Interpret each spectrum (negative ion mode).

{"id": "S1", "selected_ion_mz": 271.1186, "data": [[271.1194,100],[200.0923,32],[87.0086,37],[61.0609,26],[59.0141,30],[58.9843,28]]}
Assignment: Ion formula probably C13H19O6-. A better scan would help confirm this. The spectrum may be mixed. RT = 20.3 min Energy setting: 30.

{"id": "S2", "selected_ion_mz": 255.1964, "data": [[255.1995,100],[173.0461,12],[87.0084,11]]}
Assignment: Ion formula probably C15H27O3-. The spectrum may be mixed. RT = 20.3 min Energy setting: 30.

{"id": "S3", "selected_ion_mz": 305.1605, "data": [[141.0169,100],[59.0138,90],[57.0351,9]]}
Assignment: Ion formula probably C14H25O7-. A better scan would help confirm this. The spectrum may be mixed. RT = 20.4 min Energy setting: 30.

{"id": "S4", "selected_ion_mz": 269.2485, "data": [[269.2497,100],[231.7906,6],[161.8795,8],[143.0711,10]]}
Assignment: Composition C17H33O2-; not identified further. A better scan would help confirm this. The spectrum may be mixed. RT = 20.4 min Energy setting: 30.

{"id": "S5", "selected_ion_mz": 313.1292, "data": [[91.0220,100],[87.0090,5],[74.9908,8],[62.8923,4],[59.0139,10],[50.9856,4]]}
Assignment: Ion formula probably C15H21O7-. This ion alone may not settle the call. Much of the strong signal is not assigned to this ion. The spectrum may be mixed. RT = 20.4 min Energy setting: 30.

{"id": "S6", "selected_ion_mz": 287.1863, "data": [[227.9731,15],[203.9730,10],[185.9626,5],[59.0138,100,"C2H3O2-"]]}
Assignment: Ion formula probably C15H27O5-. This ion alone may not settle the call. The spectrum may be mixed. RT = 20.4 min Energy setting: 30.

{"id": "S7", "selected_ion_mz": 980.8041, "data": [[980.8015,32,"C58H111NO8P- (precursor)"],[730.5750,7,"C41H81NO7P-"],[281.2495,20,"C18H33O2-"],[268.2370,5],[267.2332,100,"C17H31O2-"]]}
Assignment: Ion formula probably C58H111NO8P-. RT = 20.4 min Energy setting: 30.

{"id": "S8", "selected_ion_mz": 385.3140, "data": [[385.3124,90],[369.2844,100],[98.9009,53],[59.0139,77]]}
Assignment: Ion formula probably C23H45O2S-. A better scan would help confirm this. The spectrum may be mixed. RT = 20.4 min Energy setting: 30.

{"id": "S9", "selected_ion_mz": 331.1398, "data": [[325.3503,9],[315.8830,11],[221.1329,9],[167.8109,11],[87.0087,12,"C3H3O3-"],[59.0138,100,"C2H3O2-"]]}
Assignment: Ion formula probably C15H23O8-. RT = 20.4 min Energy setting: 30.

{"id": "S10", "selected_ion_mz": 443.2283, "data": [[348.8712,53],[179.8181,62],[113.0610,66,"C6H9O2-"],[59.0139,100,"C2H3O2-"]]}
Assignment: Ion formula probably C22H35O9-. This ion alone may not settle the call. RT = 20.4 min Energy setting: 30.

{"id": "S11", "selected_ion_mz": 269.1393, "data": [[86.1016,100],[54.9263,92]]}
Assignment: Ion formula probably C14H21O5-. A better scan would help confirm this. The spectrum may be mixed. RT = 20.4 min Energy setting: 30.

{"id": "S12", "selected_ion_mz": 299.1498, "data": [[299.1512,63,"C15H23O6- (precursor)"],[217.0038,93],[87.9962,27],[87.0094,29,"C3H3O3-"],[59.0139,100,"C2H3O2-"]]}
Assignment: Ion formula probably C15H23O6-. A better scan would help confirm this. The spectrum may be mixed. RT = 20.4 min Energy setting: 30.

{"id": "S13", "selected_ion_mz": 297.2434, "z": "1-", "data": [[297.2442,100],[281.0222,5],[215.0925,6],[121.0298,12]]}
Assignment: Composition C18H33O3-; not identified further. A better scan would help confirm this. RT = 20.3 min Energy setting: 30.

{"id": "S14", "selected_ion_mz": 359.1709, "z": "1-", "data": [[311.3319,17],[113.0611,16,"C6H9O2-"],[99.9794,18,"C3O4-•"],[68.9064,16],[60.9598,15],[59.0138,100,"C2H3O2-"]]}
Assignment: Ion formula probably C17H27O8-. A better scan would help confirm this. RT = 20.4 min Energy setting: 30.

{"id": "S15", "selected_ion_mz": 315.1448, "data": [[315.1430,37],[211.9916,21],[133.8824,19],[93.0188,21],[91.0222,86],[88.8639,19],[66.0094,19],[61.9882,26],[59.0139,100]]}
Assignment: Composition C15H23O7-; not identified further. A better scan would help confirm this. The spectrum may be mixed. RT = 20.3 min Energy setting: 30.

{"id": "S16", "selected_ion_mz": 333.1554, "z": "1-", "data": [[133.0000,29],[87.0091,34,"C3H3O3-"],[59.0140,100,"C2H3O2-"]]}
Assignment: Ion formula probably C15H25O8-. A better scan would help confirm this. RT = 20.4 min Energy setting: 30.

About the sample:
Organism: Caenorhabditis elegans
Mass spectrometer: Thermo Orbitrap ID-X Tribrid
Run details: material: whole worms (day 1 adults); genotype: osm-8(dr170) mutant; method: negative mode lipidomics, C18; medium: NGM plates with OP50, 51 mM NaCl; time: day 1 adult; sample source: C.Elegans tissue
Study: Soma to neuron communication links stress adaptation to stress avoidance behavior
